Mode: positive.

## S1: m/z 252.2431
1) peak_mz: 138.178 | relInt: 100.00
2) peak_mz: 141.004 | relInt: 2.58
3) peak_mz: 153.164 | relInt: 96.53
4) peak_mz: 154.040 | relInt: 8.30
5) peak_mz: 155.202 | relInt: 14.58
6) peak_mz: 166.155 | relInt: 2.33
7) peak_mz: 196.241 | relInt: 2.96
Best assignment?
The ion is C15H30N3+. A better scan would help confirm this. Much of the strong signal is not assigned to this ion. Observed at 2944 s.

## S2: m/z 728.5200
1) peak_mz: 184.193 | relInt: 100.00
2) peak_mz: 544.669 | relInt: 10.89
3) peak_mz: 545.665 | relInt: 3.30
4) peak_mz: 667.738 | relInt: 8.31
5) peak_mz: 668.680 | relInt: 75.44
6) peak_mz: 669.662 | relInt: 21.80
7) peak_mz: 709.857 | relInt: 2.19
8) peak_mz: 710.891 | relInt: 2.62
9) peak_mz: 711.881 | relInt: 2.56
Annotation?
Best ion formula, uncertain: C40H75NO8P+. A better scan would help confirm this. Much of the strong signal is not assigned to this ion. Observed at 2947 s.

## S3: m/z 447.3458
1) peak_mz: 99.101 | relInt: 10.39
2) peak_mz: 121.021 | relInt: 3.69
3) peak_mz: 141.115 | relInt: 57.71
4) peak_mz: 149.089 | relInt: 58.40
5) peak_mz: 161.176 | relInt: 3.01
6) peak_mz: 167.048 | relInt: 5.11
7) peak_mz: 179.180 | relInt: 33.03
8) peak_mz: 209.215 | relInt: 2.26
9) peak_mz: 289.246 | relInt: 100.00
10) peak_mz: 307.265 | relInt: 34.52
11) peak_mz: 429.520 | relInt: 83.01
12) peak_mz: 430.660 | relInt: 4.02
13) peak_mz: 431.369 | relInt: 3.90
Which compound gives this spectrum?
Best ion formula, uncertain: C28H47O4+. Much of the strong signal is not assigned to this ion. Observed at 2950 s.

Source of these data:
Sample origin: Homo sapiens
MS platform: LTQ Orbitrap Velos
Time: 24 h
Material: primary human airway epithelial cells
Treatment: mock infection
Method: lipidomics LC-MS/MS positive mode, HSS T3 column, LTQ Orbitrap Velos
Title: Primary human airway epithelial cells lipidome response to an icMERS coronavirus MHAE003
